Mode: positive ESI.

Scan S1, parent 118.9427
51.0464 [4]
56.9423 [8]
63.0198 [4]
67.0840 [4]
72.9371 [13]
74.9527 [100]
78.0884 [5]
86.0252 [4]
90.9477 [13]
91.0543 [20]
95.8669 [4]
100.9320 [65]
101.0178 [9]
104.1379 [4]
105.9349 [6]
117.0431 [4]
Reads as inorganic or metal-containing ion. Confidence 0.80. It comes off at 12.8 min.

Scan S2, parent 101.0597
55.0543 [76] (C4H7+ (CH2O2 lost))
59.0492 [8] (C3H7O+ (C2H2O lost))
59.0538 [6]
59.0604 [10]
60.0444 [16]
66.0955 [7]
83.0491 [100] (C5H7O+ (H2O lost))
83.0603 [24]
83.0855 [14]
84.9103 [6]
93.0572 [34]
Tentative composition C5H9O2+. The call may need more than this one scan. Confidence 0.76. It comes off at 12.9 min.
Possible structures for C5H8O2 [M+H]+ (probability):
Gamma-Valerolactone, CC1CCC(=O)O1, p=20%
4-ethyloxetan-2-one, CCC1CC(=O)O1, p=3%
5-valerolactone, O=C1CCCCO1, p=3%
pent-2-enoic acid, CCC=CC(=O)O, p=3%
none of these, p=71%

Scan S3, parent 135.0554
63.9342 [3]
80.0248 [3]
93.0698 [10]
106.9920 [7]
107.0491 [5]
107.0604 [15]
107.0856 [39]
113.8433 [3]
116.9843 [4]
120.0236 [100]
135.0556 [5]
C7H7N2O+; most likely C7H6N2O as [M+H]+. No structure assigned. Much of the strong signal is not assigned to this ion. It comes off at 13.0 min.

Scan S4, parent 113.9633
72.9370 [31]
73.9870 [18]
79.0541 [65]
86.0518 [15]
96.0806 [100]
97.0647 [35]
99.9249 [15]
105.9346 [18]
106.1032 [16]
No annotation. It comes off at 13.3 min.

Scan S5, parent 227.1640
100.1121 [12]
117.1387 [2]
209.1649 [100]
Tentative composition C13H23O3+. The call may need more than this one scan. Much of the strong signal is not assigned to this ion. It comes off at 14.3 min.

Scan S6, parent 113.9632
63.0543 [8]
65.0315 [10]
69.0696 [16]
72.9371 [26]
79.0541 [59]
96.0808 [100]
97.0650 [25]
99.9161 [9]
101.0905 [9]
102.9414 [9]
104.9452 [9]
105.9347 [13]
Unassigned. It comes off at 14.3 min.

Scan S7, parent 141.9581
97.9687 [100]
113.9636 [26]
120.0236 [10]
Reads as inorganic or metal-containing ion. Confidence 0.80. It comes off at 14.6 min.

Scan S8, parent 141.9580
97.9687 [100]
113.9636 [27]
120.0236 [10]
Reads as inorganic or metal-containing ion. Confidence 0.80. It comes off at 15.2 min.

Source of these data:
Source given for the study: environmental samples
Mass spectrometer: LTQ Orbitrap Velos Pro
Sample metadata: material: stream water; microcosm type: biotic; health: hydraulic fracturing impacted; time: day 0; setting: Alex Branch stream; treatment: DBNPA biocide
Title: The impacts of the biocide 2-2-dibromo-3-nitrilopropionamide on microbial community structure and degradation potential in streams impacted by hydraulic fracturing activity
Tags: DBNPA, small molecule, bromine, stream water, fracking, metabolite
